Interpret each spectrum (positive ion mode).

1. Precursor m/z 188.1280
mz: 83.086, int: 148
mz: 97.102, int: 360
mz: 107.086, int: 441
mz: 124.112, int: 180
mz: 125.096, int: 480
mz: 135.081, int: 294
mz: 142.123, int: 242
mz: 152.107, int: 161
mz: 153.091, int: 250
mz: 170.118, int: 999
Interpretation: [M+H]+ of C9H17NO3; best candidate, uncertain: 9-amino-9-oxononanoic acid, NC(=O)CCCCCCCC(=O)O. Likely class: Fatty Acyls. Retention time: 242 s.
Assigned peaks: 170.118: C9H16NO2+ (loss of H2O) | 153.091: C9H13O2+ (loss of H2O + NH3) | 152.107: C9H14NO+ (loss of 2 H2O) | 142.123: C8H16NO+ (loss of CH2O2) | 135.081: C9H11O+ (loss of 2 H2O + NH3) | 125.096: C8H13O+ (loss of CH5NO2) | 124.112: C8H14N+ (loss of CH2O2 + H2O) | 107.086: C8H11+ (loss of CH7NO3) | 97.102: C7H13+ (loss of C2H5NO3) | 83.086: C6H11+
Possible structures for C9H17NO3 [M+H]+ (probability): 9-amino-9-oxononanoic acid, NC(=O)CCCCCCCC(=O)O (53%) | 8-amino-7-oxononanoic acid, CC(N)C(=O)CCCCCC(=O)O (7%) | 8-amino-2-methyl-8-oxooctanoic acid, CC(CCCCCC(N)=O)C(=O)O (5%) | none of these (35%)

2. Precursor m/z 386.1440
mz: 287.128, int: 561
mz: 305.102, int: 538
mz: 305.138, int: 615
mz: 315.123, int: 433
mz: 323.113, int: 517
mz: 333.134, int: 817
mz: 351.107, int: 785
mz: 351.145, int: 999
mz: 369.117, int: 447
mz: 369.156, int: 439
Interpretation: C17H24NO9+; most likely C17H20O9 as [M+NH4]+. No structure assigned. Retention time: 245 s.

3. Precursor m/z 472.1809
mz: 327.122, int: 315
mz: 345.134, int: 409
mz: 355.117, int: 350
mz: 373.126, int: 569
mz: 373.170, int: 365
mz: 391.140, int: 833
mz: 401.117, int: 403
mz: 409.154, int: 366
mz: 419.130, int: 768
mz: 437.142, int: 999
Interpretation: Composition C21H30NO11+; not identified further. Retention time: 247 s.

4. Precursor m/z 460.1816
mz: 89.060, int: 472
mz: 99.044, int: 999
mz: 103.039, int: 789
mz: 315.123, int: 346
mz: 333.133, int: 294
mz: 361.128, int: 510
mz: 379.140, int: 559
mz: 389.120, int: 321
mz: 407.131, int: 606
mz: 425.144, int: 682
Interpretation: C20H30NO11+; most likely C20H26O11 as [M+NH4]+. No structure assigned. Retention time: 248 s.
Assigned peaks: 379.140: C19H23O8+ (loss of CH7NO3) | 361.128: C19H21O7+ (loss of CH9NO4) | 333.133: C18H21O6+ | 315.123: C18H19O5+ | 103.039: C4H7O3+ | 99.044: C5H7O2+ | 89.060: C4H9O2+

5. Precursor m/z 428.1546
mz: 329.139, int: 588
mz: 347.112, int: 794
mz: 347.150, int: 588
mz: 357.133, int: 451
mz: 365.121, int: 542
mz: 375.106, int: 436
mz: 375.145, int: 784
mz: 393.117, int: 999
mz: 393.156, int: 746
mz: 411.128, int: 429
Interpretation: C19H26NO10+; most likely C19H22O10 as [M+NH4]+. No structure assigned. Retention time: 252 s.

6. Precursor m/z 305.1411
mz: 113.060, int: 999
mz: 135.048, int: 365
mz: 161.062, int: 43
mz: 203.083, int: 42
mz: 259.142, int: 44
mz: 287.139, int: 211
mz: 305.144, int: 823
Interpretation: Ion formula probably C14H25O5S+. Retention time: 253 s.
Assigned peaks: 305.144: C14H25O5S+ precursor | 135.048: C5H11O2S+ | 113.060: C6H9O2+

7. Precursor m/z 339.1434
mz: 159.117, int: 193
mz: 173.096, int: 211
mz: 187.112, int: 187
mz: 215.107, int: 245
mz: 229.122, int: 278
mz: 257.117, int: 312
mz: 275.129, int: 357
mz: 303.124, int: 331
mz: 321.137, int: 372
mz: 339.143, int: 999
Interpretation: C17H23O7+; most likely C17H22O7 as [M+H]+. No structure assigned. Retention time: 258 s.
Assigned peaks: 339.143: C17H23O7+ precursor | 303.124: C17H19O5+ (loss of 2 H2O) | 275.129: C16H19O4+ (loss of CH2O2 + H2O) | 257.117: C16H17O3+ (loss of CH6O4) | 229.122: C15H17O2+ | 215.107: C14H15O2+ | 187.112: C13H15O+ | 173.096: C12H13O+ | 159.117: C12H15+

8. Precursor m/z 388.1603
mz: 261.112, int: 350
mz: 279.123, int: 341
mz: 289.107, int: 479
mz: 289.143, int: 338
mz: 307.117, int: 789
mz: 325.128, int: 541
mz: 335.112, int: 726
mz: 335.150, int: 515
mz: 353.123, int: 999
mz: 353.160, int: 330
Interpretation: C17H26NO9+; most likely C17H22O9 as [M+NH4]+. No structure assigned. Retention time: 258 s.

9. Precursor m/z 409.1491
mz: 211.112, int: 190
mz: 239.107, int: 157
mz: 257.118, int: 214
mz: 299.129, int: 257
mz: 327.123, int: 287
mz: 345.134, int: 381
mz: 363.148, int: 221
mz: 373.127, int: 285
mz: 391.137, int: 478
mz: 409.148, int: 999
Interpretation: Composition C20H25O9+; not identified further. Retention time: 261 s.
Assigned peaks: 409.148: C20H25O9+ precursor | 345.134: C19H21O6+ (loss of CH2O2 + H2O) | 327.123: C19H19O5+ (loss of CH6O4) | 299.129: C18H19O4+ | 257.118: C16H17O3+ | 239.107: C16H15O2+ | 211.112: C15H15O+

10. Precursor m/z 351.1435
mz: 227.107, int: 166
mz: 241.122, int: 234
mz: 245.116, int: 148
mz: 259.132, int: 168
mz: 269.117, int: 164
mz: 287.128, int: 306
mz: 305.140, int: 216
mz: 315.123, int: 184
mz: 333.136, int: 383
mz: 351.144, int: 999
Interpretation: C18H23O7+; most likely C18H22O7 as [M+H]+. No structure assigned. Retention time: 262 s.
Assigned peaks: 351.144: C18H23O7+ precursor | 315.123: C18H19O5+ (loss of 2 H2O) | 305.140: C17H21O5+ (loss of CH2O2) | 287.128: C17H19O4+ (loss of CH2O2 + H2O) | 269.117: C17H17O3+ (loss of CH6O4) | 241.122: C16H17O2+ | 227.107: C15H15O2+
Possible structures for C18H22O7 [M+H]+ (probability): CCc1oc(=O)cc2c1CC1OC(=O)C3(C)C(O)C(O)C(O)C2(C)C13 (6%) | CC1C(=O)OC2CC34C5CC(C(C)(C)C)C3C(=O)OC4(C(=O)O5)C21O (4%) | none of these (90%)

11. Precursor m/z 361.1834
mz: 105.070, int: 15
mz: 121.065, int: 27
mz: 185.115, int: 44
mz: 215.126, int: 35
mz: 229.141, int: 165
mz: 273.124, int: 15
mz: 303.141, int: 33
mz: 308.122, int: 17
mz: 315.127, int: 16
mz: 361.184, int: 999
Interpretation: Ion formula probably C15H30NaO8+. Another ion of the same compound would help confirm this. Retention time: 263 s.
Assigned peaks: 361.184: C15H30NaO8+ precursor | 229.141: C10H22NaO4+ | 215.126: C9H20NaO4+ | 185.115: C8H18NaO3+ | 121.065: C8H9O+ | 105.070: C8H9+

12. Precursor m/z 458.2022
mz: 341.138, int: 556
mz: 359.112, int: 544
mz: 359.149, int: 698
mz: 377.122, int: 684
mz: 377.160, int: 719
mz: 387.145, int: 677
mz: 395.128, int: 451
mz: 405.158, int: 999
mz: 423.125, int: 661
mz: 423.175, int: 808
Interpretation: C21H32NO10+; most likely C21H28O10 as [M+NH4]+. No structure assigned. Retention time: 267 s.

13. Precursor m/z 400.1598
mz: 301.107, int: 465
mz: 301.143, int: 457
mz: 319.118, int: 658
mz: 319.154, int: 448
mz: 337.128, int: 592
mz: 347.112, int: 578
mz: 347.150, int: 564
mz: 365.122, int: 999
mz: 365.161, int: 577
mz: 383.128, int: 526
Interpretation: C18H26NO9+; most likely C18H22O9 as [M+NH4]+. No structure assigned. Retention time: 270 s.

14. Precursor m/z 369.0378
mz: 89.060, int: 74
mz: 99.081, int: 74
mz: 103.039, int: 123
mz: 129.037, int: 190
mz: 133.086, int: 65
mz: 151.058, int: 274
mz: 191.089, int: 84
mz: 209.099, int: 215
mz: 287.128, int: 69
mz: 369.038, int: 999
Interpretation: Formula candidates: C16H18O4PS2+ (67% of fragment height). If right, neutral C16H17O4PS2, [M+H]+. If C16H18O4PS2+: fragments: 191.089 C12H15S+, 151.058 C9H11S+, 129.037 C6H9OS+, 99.081 C6H11O+. Retention time: 270 s.

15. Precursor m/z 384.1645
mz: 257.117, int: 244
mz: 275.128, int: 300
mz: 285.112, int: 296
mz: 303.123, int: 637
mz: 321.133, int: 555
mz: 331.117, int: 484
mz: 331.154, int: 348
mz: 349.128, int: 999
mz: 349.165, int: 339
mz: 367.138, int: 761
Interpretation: C18H26NO8+; most likely C18H22O8 as [M+NH4]+. No structure assigned. Retention time: 271 s.

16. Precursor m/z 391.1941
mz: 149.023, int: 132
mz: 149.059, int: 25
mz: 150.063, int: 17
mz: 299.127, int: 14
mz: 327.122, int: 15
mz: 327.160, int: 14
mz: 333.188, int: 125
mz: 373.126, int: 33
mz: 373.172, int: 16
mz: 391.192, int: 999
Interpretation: Reads as calcium adduct ion (CaC16H35N2O4S+). Retention time: 276 s.

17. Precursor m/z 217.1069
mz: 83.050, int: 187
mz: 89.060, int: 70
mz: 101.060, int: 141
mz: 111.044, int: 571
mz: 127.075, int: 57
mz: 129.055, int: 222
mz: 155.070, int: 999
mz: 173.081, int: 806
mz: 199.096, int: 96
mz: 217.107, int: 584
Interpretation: [M+H]+ of C10H16O5; best candidate, uncertain: Lactone G (AA-DEG), O=C1CCCCC(=O)OCCOCCO1. Retention time: 278 s.
Assigned peaks: 217.107: C10H17O5+ precursor | 199.096: C10H15O4+ (loss of H2O) | 173.081: C8H13O4+ (loss of C2H4O) | 155.070: C8H11O3+ (loss of C2H6O2) | 129.055: C6H9O3+ (loss of C4H8O2) | 127.075: C7H11O2+ (loss of C3H6O3) | 111.044: C6H7O2+ | 101.060: C5H9O2+ | 89.060: C4H9O2+ | 83.050: C5H7O+
Possible structures for C10H16O5 [M+H]+ (probability): Lactone G (AA-DEG), O=C1CCCCC(=O)OCCOCCO1 (63%) | none of these (37%)

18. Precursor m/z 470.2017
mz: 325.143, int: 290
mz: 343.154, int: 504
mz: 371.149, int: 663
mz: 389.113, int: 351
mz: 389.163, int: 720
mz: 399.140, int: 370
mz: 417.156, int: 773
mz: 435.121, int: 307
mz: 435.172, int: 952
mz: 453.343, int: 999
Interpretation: Composition C22H32NO10+; not identified further. Retention time: 279 s.

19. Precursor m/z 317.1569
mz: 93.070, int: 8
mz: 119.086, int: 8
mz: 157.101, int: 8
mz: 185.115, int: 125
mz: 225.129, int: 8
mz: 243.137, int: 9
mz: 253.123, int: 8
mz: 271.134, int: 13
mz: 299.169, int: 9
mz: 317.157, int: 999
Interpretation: Ion formula probably C13H26NaO7+. Another ion of the same compound would help confirm this. Retention time: 287 s.
Assigned peaks: 317.157: C13H26NaO7+ precursor | 185.115: C8H18NaO3+ | 157.101: C12H13+ | 119.086: C9H11+ | 93.070: C7H9+

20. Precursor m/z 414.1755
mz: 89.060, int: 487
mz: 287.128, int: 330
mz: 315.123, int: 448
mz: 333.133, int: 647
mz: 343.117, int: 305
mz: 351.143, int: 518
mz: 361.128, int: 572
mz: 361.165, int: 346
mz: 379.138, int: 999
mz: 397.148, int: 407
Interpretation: C19H28NO9+; most likely C19H24O9 as [M+NH4]+. No structure assigned. Retention time: 290 s.

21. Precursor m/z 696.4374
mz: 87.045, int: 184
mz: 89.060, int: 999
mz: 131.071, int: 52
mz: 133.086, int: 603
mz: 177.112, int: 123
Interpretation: Likely HO-PEG15-OH, OCCOCCOCCOCCOCCOCCOCCOCCOCCOCCOCCOCCOCCOCCOCCO (C30H62O16, [M+NH4]+). Likely class: Organooxygen compounds. Retention time: 292 s.
Assigned peaks: 177.112: C8H17O4+ from *CCOCCOCCOCCO | 133.086: C6H13O3+ from *CCOCCOCCO | 131.071: C6H11O3+ | 89.060: C4H9O2+ from *CCOCCO | 87.045: C4H7O2+
Possible structures for C30H62O16 [M+NH4]+ (probability): HO-PEG15-OH, OCCOCCOCCOCCOCCOCCOCCOCCOCCOCCOCCOCCOCCOCCOCCO (89%) | none of these (11%)

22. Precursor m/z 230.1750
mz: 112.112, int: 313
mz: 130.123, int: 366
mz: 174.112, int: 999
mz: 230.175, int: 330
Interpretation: Likely Icaridin, CCC(C)OC(=O)N1CCCCC1CCO (C12H23NO3, [M+H]+). Retention time: 294 s.
Assigned peaks: 230.175: C12H24NO3+ precursor | 174.112: C8H16NO3+ from *OC(=O)N1CCCCC1CCO | 130.123: C7H16NO+ from *N1CCCCC1CCO | 112.112: C7H14N+
Possible structures for C12H23NO3 [M+H]+ (probability): Icaridin, CCC(C)OC(=O)N1CCCCC1CCO (81%) | none of these (19%)

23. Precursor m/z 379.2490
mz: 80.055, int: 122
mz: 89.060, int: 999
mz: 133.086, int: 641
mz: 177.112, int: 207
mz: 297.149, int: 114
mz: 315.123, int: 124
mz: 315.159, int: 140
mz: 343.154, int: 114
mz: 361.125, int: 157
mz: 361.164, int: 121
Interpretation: Ion formula probably C22H35O5+. Retention time: 298 s.

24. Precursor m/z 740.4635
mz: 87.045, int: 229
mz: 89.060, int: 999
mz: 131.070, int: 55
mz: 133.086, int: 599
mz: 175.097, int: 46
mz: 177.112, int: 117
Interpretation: Likely HO-PEG16-OH, OCCOCCOCCOCCOCCOCCOCCOCCOCCOCCOCCOCCOCCOCCOCCOCCO (C32H66O17, [M+NH4]+). Retention time: 298 s.
Assigned peaks: 177.112: C8H17O4+ from *CCOCCOCCOCCO | 175.097: C8H15O4+ | 133.086: C6H13O3+ from *CCOCCOCCO | 131.070: C6H11O3+ | 89.060: C4H9O2+ from *CCOCCO | 87.045: C4H7O2+
Possible structures for C32H66O17 [M+NH4]+ (probability): HO-PEG16-OH, OCCOCCOCCOCCOCCOCCOCCOCCOCCOCCOCCOCCOCCOCCOCCOCCO (83%) | none of these (17%)

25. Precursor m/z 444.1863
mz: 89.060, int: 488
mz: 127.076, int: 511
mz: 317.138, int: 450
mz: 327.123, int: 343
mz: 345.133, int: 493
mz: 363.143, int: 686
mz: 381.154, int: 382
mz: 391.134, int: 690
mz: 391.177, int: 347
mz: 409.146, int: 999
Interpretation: C20H30NO10+; most likely C20H26O10 as [M+NH4]+. No structure assigned. Retention time: 299 s.
Assigned peaks: 345.133: C19H21O6+ (loss of CH9NO4) | 327.123: C19H19O5+ | 127.076: C7H11O2+ | 89.060: C4H9O2+

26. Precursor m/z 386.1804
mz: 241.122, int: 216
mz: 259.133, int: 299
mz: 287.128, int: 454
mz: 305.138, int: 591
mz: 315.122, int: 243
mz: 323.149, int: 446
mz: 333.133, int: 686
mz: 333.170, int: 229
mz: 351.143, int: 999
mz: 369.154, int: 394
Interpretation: C18H28NO8+; most likely C18H24O8 as [M+NH4]+. No structure assigned. Retention time: 300 s.

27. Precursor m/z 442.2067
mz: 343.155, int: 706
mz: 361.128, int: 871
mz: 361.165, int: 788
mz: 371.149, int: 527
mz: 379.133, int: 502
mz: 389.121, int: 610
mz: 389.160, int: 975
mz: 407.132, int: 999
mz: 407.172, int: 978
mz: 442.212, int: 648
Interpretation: Precursor loses H2O + NH3 to 407.172. Retention time: 302 s.

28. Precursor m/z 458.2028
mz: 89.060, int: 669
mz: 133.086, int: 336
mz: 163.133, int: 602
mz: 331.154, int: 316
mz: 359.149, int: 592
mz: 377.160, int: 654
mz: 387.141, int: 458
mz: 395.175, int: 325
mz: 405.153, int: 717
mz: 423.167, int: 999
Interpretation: C21H32NO10+; most likely C21H28O10 as [M+NH4]+. No structure assigned. Retention time: 304 s.
Assigned peaks: 423.167: C21H27O9+ (loss of H2O + NH3) | 377.160: C20H25O7+ (loss of CH7NO3) | 331.154: C19H23O5+ | 163.133: C8H19O3+ | 133.086: C6H13O3+ | 89.060: C4H9O2+

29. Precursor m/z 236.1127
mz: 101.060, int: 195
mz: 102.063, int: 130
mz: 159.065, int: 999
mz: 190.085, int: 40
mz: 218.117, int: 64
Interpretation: Likely triacetin, CC(=O)OCC(COC(C)=O)OC(C)=O (C9H14O6, [M+NH4]+). Retention time: 305 s.
Assigned peaks: 159.065: C7H11O4+ (loss of C2H7NO2) | 101.060: C5H9O2+
Possible structures for C9H14O6 [M+NH4]+ (probability): triacetin, CC(=O)OCC(COC(C)=O)OC(C)=O (71%) | 1,1-diacetyloxypropan-2-yl acetate, CC(=O)OC(C)C(OC(C)=O)OC(C)=O (6%) | none of these (23%)

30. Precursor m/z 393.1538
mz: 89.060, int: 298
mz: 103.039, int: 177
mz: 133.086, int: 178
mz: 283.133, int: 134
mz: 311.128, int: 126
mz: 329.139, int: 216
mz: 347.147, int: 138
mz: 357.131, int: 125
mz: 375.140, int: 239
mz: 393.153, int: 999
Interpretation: Precursor loses CH2O2 + H2O to 329.139. Low-mass fragments fit 133.086 C6H13O3+, 103.039 C4H7O3+, 89.060 C4H9O2+. Often a marker: 133.086 (polyethylene glycol unit), 89.060 (polyethylene glycol unit); isomers are possible. Retention time: 305 s.

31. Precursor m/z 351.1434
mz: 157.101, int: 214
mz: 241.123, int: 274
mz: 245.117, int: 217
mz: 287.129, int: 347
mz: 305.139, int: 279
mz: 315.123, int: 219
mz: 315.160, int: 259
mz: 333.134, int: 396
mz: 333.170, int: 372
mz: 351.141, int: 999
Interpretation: C18H23O7+; most likely C18H22O7 as [M+H]+. No structure assigned. Retention time: 308 s.
Assigned peaks: 351.141: C18H23O7+ precursor | 333.134: C18H21O6+ (loss of H2O) | 315.123: C18H19O5+ (loss of 2 H2O) | 305.139: C17H21O5+ (loss of CH2O2) | 287.129: C17H19O4+ (loss of CH2O2 + H2O) | 241.123: C16H17O2+ | 157.101: C12H13+

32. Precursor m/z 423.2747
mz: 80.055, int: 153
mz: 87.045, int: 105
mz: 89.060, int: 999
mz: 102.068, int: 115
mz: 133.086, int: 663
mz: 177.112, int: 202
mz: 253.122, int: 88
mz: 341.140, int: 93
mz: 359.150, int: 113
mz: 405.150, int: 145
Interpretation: Ion formula probably C24H39O6+. This spectrum alone may not be enough to confirm it. Retention time: 311 s.
Assigned peaks: 87.045: C4H7O2+

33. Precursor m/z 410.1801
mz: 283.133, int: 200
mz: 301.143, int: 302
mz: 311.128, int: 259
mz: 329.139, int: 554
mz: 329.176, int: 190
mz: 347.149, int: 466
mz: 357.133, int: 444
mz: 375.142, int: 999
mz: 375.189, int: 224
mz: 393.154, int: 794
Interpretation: C20H28NO8+; most likely C20H24O8 as [M+NH4]+. No structure assigned. Retention time: 312 s.
Assigned peaks: 357.133: C20H21O6+ (loss of 2 H2O + NH3) | 347.149: C19H23O6+ (loss of CH5NO2) | 329.139: C19H21O5+ (loss of CH7NO3) | 311.128: C19H19O4+ (loss of CH9NO4) | 301.143: C18H21O4+ | 283.133: C18H19O3+

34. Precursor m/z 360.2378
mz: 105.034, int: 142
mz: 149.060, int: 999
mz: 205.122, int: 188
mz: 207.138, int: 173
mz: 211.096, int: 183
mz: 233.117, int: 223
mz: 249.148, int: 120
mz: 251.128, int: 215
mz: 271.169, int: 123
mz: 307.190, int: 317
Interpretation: C18H34NO6+; most likely C18H30O6 as [M+NH4]+. No structure assigned. Retention time: 314 s.

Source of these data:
Source given for the study: environmental samples
Instrument: Q Exactive
Study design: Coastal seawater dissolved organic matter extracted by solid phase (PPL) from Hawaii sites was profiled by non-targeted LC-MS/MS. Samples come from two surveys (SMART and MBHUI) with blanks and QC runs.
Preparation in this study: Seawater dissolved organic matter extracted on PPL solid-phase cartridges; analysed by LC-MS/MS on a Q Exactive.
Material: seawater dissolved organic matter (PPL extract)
Setting: coastal survey (SMART)
Extract: PPL solid phase extraction
Dataset: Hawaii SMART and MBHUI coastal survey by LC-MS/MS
Tags: DOM, Hawaii, Non-targeted LC-MS/MS
MassIVE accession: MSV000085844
